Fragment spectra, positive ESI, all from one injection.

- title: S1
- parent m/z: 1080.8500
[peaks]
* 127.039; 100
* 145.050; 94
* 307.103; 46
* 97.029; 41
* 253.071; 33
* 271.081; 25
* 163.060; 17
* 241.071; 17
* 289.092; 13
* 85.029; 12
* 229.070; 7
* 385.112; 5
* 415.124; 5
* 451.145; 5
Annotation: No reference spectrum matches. No formula scored well. Small ions: 127.039 C6H7O3+, 97.029 C5H5O2+, 85.029 C4H5O2+. It comes off at 279 s.

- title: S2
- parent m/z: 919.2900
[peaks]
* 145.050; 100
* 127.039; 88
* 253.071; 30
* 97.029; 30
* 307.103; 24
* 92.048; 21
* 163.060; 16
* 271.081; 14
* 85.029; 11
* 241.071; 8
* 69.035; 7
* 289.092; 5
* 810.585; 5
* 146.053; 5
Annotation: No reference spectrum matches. No formula scored well. Small ions: 127.039 C6H7O3+, 97.029 C5H5O2+, 85.029 C4H5O2+. It comes off at 282 s.

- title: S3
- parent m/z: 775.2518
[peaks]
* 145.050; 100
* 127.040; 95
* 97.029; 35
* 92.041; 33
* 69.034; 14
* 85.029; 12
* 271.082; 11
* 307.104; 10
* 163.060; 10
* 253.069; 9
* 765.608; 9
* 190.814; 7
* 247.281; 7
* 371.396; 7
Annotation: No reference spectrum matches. No formula scored well. Small ions: 127.040 C6H7O3+, 97.029 C5H5O2+, 85.029 C4H5O2+, 69.034 C4H5O+. It comes off at 285 s.

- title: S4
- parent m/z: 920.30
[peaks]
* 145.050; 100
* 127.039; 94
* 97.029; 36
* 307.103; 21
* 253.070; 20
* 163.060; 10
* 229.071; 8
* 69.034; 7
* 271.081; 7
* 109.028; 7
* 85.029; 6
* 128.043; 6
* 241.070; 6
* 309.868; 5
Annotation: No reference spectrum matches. No formula scored well. Small ions: 127.039 C6H7O3+, 97.029 C5H5O2+, 85.029 C4H5O2+, 69.034 C4H5O+. It comes off at 285 s.

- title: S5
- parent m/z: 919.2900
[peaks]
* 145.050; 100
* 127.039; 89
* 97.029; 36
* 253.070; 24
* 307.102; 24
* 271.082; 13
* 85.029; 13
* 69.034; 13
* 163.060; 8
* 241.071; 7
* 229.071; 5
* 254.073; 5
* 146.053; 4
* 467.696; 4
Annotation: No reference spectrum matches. No formula scored well. Small ions: 127.039 C6H7O3+, 97.029 C5H5O2+, 85.029 C4H5O2+, 69.034 C4H5O+. It comes off at 289 s.

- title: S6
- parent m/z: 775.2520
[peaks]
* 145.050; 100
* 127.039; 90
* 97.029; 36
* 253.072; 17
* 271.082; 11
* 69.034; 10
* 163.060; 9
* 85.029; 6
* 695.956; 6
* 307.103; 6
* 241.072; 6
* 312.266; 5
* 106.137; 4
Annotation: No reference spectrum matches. No formula scored well. Small ions: 127.039 C6H7O3+, 97.029 C5H5O2+, 85.029 C4H5O2+. It comes off at 291 s.

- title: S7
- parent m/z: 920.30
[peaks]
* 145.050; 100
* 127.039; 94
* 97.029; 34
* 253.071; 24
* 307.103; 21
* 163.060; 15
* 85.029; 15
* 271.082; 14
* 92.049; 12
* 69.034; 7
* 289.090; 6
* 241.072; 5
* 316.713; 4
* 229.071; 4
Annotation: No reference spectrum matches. No formula scored well. Small ions: 127.039 C6H7O3+, 97.029 C5H5O2+, 85.029 C4H5O2+, 69.034 C4H5O+. It comes off at 292 s.

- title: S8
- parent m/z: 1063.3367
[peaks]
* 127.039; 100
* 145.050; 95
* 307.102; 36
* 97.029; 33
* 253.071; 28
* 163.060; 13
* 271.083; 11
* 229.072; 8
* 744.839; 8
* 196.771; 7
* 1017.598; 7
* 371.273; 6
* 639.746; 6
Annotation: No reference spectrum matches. No formula scored well. Small ions: 127.039 C6H7O3+, 97.029 C5H5O2+. It comes off at 292 s.

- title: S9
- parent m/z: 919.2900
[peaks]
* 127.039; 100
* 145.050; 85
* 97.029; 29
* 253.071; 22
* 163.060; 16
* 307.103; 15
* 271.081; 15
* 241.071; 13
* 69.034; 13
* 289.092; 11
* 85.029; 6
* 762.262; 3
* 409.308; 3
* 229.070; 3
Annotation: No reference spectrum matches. No formula scored well. Small ions: 127.039 C6H7O3+, 97.029 C5H5O2+, 85.029 C4H5O2+, 69.034 C4H5O+. It comes off at 296 s.

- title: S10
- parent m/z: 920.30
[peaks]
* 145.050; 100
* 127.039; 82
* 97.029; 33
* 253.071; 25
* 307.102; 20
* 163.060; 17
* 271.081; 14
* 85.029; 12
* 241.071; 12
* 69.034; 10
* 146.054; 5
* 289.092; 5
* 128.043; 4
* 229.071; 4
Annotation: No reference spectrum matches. No formula scored well. Small ions: 127.039 C6H7O3+, 97.029 C5H5O2+, 85.029 C4H5O2+, 69.034 C4H5O+. It comes off at 302 s.

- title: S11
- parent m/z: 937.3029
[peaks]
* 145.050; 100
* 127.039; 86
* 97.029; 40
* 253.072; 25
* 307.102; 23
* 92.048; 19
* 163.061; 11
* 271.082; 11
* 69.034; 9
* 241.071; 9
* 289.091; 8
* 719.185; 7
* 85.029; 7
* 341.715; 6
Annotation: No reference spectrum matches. No formula scored well. Small ions: 127.039 C6H7O3+, 97.029 C5H5O2+, 85.029 C4H5O2+, 69.034 C4H5O+. It comes off at 302 s.

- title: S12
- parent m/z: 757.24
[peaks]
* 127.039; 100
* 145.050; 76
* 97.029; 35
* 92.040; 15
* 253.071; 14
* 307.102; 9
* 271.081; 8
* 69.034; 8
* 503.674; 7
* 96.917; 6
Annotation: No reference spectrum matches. No formula scored well. Small ions: 127.039 C6H7O3+, 97.029 C5H5O2+, 69.034 C4H5O+. It comes off at 302 s.

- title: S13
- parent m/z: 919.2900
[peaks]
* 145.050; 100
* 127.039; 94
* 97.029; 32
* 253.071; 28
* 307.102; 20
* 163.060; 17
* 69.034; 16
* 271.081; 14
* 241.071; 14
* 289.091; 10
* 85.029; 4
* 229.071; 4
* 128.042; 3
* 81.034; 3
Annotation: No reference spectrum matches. No formula scored well. Small ions: 127.039 C6H7O3+, 97.029 C5H5O2+, 69.034 C4H5O+. It comes off at 304 s.

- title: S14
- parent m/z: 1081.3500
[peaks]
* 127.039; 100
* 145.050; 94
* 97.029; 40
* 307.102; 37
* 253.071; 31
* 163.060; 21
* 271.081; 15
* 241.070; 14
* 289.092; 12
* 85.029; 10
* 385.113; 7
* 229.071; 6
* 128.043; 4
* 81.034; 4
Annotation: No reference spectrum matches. No formula scored well. Small ions: 127.039 C6H7O3+, 97.029 C5H5O2+, 85.029 C4H5O2+. It comes off at 307 s.

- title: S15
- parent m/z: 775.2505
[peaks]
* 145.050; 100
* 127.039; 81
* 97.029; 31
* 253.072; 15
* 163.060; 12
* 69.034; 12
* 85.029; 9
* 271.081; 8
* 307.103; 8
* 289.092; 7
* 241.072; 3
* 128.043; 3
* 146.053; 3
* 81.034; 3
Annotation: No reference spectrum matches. No formula scored well. Small ions: 127.039 C6H7O3+, 97.029 C5H5O2+, 85.029 C4H5O2+, 69.034 C4H5O+. It comes off at 307 s.

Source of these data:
Organism or sample type: Nostoc punctiforme
Instrument: Q Exactive
Preparation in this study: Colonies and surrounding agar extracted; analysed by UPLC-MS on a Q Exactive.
Strain: ATCC 29133 (PCC 73102)
Genotype: wild type
Title: Nostoc punctiforme ATCC 29133
